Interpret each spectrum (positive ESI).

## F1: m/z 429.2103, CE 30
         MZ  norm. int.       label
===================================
     70.065          34    C4H8N+
     84.045          23   C4H6NO+
    101.071          26  C4H9N2O+
    128.082          24 C5H10N3O+
    129.066          31 C5H9N2O2+
    146.093          37 C5H12N3O2+
    173.093         100 C7H13N2O3+
    209.093          10 C10H13N2O3+
    211.119          20 C9H15N4O2+
    239.114          40 C10H15N4O3+
    240.099          25 C10H14N3O4+
    257.125          41 C10H17N4O4+
    411.200          33 C17H27N6O6+ (H2O lost)
    429.216          17
-> Best ion formula, uncertain: C17H29N6O7+. Confidence 0.87. Eluted at 565 s.

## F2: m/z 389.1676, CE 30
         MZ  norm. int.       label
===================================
     70.065          19    C4H8N+
    110.072          41   C5H8N3+
    152.082          73 C7H10N3O+
    203.103          10 C8H15N2O4+
    227.114          31 C9H15N4O3+
    236.103          17 C11H14N3O3+
    251.114          26 C11H15N4O3+
    264.099           9 C12H14N3O4+
    269.125         100 C11H17N4O4+
    305.125          24 C14H17N4O4+ (CH8O4 lost)
    335.136          20 C15H19N4O5+ (3 H2O lost)
    353.147          61 C15H21N4O6+ (2 H2O lost)
    371.156          13 C15H23N4O7+ (H2O lost)
    389.168          19 C15H25N4O8+ (precursor)
-> Best ion formula, uncertain: C15H25N4O8+. Confidence 0.87. Eluted at 566 s.

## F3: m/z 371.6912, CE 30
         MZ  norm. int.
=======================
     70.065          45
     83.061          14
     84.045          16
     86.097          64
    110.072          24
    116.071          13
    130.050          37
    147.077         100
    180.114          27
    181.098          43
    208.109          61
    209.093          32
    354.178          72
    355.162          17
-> Low-mass fragments fit 147.077 C5H11N2O3+, 130.050 C5H8NO3+, 116.071 C5H10NO2+, 110.072 C5H8N3+, 86.097 C5H12N+, 84.045 C4H6NO+, 83.061 C4H7N2+, 70.065 C4H8N+. The spectrum may be mixed. Eluted at 561 s.

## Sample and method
Organism: Homo sapiens
Acquired on: Thermo Q Exactive Plus Orbitrap
Time: time point 11
Material: jejunum lumen supernatant
Method: HILIC, positive mode
Sample: factor: Time point 11
Project: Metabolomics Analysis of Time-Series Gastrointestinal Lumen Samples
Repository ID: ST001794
